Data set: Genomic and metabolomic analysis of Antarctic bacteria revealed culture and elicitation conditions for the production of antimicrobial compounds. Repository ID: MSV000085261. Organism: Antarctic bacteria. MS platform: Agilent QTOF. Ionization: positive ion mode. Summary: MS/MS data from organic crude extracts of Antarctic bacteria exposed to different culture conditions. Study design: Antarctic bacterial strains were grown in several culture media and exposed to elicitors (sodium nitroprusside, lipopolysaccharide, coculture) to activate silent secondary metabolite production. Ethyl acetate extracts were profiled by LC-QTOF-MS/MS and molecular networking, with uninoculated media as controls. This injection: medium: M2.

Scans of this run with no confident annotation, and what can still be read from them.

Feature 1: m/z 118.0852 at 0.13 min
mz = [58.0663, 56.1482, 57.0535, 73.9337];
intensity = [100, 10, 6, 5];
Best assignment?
The ion is C5H12NO2+.
Fragment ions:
  58.0663 = C3H8N+ (loss of C2H4O2)

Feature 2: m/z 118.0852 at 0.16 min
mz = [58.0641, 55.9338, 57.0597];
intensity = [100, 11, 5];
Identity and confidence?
The ion is C5H12NO2+. Likely class: Carboxylic acids and derivatives.
Fragment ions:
  58.0641 = C3H8N+ (loss of C2H4O2)

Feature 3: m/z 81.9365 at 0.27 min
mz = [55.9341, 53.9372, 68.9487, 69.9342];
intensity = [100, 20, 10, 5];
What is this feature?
Likely inorganic or metal-containing ion.

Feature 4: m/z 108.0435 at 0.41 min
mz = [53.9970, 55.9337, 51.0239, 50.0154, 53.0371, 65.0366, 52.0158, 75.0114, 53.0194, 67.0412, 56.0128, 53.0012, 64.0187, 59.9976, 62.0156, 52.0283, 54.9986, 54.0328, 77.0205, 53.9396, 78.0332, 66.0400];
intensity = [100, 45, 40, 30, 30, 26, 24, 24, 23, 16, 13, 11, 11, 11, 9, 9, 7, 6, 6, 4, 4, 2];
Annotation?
Ion C6H6NO+, likely [M+H]+ of C6H5NO; structure open.
Fragment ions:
  51.0239 = C4H3+ (loss of C2H3NO)
  53.0012 = C3HO+ (loss of C3H5N)
  53.0371 = C4H5+ (loss of C2HNO)
  53.9970 = C2NO+ (loss of C4H6)
  54.0328 = C3H4N+ (loss of C3H2O)
  56.0128 = C2H2NO+ (loss of C4H4)
  64.0187 = C4H2N+ (loss of C2H4O)

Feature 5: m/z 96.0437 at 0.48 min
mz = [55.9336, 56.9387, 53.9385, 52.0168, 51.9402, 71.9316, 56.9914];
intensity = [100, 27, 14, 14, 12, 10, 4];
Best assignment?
Likely inorganic or metal-containing ion.

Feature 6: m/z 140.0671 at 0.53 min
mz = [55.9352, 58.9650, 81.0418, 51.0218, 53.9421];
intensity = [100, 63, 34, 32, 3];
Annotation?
The ion is C5H11NNaO2+. This ion alone may not settle the call. Much of the strong signal is not assigned to this ion.

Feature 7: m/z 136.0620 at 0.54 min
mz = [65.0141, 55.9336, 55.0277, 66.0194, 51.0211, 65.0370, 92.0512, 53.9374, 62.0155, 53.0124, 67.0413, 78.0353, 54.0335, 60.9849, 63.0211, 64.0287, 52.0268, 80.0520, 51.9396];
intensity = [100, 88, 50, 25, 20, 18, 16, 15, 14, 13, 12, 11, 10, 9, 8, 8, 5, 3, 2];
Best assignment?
The ion is C5H6N5+. Much of the strong signal is not assigned to this ion.

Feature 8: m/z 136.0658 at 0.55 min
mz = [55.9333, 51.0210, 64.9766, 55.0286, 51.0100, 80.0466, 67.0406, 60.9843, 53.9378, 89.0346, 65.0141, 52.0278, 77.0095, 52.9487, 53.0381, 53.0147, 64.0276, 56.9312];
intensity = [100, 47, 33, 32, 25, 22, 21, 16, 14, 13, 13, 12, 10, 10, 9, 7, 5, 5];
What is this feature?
No annotation.

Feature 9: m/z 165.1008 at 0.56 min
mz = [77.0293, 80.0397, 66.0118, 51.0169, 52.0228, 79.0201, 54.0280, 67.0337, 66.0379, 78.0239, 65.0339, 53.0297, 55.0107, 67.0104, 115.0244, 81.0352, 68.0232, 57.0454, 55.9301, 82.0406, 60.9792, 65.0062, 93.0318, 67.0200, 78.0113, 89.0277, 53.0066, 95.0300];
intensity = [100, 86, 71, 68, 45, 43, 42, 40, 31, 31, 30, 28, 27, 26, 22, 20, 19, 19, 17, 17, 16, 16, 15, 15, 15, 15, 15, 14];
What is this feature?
Ion formula probably C9H13N2O+. This ion alone may not settle the call. Much of the strong signal is not assigned to this ion.

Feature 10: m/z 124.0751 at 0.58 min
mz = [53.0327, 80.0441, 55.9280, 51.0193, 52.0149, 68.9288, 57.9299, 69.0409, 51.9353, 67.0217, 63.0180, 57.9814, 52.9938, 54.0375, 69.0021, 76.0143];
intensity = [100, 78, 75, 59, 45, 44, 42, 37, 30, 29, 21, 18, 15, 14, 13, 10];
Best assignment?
Ion formula probably C7H10NO+. Much of the strong signal is not assigned to this ion.

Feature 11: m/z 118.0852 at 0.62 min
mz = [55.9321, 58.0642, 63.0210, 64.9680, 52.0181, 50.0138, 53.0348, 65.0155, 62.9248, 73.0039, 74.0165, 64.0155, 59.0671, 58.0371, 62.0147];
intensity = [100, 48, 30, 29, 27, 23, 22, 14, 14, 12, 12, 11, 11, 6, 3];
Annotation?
The ion is C5H12NO2+. A better scan would help confirm this. Much of the strong signal is not assigned to this ion.

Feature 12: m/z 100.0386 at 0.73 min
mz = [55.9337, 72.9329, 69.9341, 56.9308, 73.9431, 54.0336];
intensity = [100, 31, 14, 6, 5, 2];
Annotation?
The ion is C4H6NO2+. A better scan would help confirm this. Much of the strong signal is not assigned to this ion.

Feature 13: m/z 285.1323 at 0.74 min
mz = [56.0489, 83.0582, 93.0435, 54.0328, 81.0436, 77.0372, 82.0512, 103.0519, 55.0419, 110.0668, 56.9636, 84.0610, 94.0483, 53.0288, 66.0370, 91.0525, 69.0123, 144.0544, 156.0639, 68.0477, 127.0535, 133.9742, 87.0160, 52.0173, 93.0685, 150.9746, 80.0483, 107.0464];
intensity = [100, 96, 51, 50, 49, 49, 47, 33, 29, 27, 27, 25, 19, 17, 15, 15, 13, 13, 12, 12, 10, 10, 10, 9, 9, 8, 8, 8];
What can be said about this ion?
By mass alone: 56.0489 C3H6N+, 54.0328 C3H4N+, 52.0173 C3H2N+.

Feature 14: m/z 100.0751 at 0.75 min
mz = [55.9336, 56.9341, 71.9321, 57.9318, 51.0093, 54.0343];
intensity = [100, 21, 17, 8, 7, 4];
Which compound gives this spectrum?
Ion formula probably C5H10NO+. Much of the strong signal is not assigned to this ion.

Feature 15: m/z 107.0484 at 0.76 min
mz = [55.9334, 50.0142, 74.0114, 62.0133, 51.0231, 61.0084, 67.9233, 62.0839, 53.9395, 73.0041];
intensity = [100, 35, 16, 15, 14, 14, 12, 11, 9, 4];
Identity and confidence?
The ion is C7H7O+. A better scan would help confirm this. Much of the strong signal is not assigned to this ion.

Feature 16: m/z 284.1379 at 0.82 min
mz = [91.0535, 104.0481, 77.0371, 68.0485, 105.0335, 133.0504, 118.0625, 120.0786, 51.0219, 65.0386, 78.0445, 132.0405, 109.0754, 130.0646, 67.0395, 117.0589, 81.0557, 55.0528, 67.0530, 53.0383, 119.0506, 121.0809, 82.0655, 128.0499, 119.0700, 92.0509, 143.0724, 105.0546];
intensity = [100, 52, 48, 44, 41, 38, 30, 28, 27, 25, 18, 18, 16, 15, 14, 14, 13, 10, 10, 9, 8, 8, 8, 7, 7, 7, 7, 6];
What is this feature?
Ion C16H18N3O2+, likely [M+H]+ of C16H17N3O2; structure open.
Fragment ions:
  51.0219 = C4H3+
  53.0383 = C4H5+
  55.0528 = C4H7+
  65.0386 = C5H5+
  67.0530 = C5H7+
  68.0485 = C4H6N+
  77.0371 = C6H5+
  82.0655 = C5H8N+
  91.0535 = C7H7+
  104.0481 = C7H6N+
  105.0335 = C7H5O+
  109.0754 = C6H9N2+
  128.0499 = C9H6N+
  130.0646 = C9H8N+

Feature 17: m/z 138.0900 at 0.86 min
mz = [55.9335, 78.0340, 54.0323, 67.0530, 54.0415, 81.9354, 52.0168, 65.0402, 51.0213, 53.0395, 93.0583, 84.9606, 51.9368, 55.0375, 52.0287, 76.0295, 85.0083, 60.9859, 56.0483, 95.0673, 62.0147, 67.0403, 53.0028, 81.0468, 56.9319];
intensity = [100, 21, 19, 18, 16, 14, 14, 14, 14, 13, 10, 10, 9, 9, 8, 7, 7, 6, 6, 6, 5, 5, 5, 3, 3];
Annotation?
The ion is C8H12NO+. A better scan would help confirm this. Much of the strong signal is not assigned to this ion.

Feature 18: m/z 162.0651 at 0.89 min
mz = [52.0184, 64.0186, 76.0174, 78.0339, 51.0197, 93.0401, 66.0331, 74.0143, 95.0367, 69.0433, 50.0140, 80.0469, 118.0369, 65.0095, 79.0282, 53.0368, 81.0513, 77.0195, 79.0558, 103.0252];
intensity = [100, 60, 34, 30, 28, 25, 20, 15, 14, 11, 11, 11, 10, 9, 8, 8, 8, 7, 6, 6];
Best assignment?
Ion C8H8N3O+, likely [M+H]+ of C8H7N3O; structure open. A better scan would help confirm this.
Fragment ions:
  52.0184 = C3H2N+
  53.0368 = C4H5+
  64.0186 = C4H2N+ (loss of C4H6N2O)
  66.0331 = C4H4N+ (loss of C4H4N2O)
  69.0433 = C3H5N2+ (loss of C5H3NO)
  78.0339 = C5H4N+ (loss of C3H4N2O)
  79.0282 = C4H3N2+ (loss of C4H5NO)

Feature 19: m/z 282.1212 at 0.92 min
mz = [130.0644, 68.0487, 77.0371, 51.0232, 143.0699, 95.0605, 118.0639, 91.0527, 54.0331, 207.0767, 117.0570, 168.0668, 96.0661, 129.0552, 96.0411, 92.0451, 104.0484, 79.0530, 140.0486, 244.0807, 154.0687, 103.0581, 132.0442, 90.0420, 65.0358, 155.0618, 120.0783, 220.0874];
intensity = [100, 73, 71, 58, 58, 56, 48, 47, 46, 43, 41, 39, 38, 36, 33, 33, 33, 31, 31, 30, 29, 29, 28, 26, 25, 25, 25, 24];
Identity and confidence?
Ion formula probably C16H16N3O2+. A better scan would help confirm this.
Fragment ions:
  51.0232 = C4H3+
  54.0331 = C3H4N+
  68.0487 = C4H6N+
  77.0371 = C6H5+
  79.0530 = C6H7+
  91.0527 = C7H7+
  95.0605 = C5H7N2+
  104.0484 = C7H6N+
  118.0639 = C8H8N+
  130.0644 = C9H8N+
  132.0442 = C8H6NO+
  140.0486 = C10H6N+
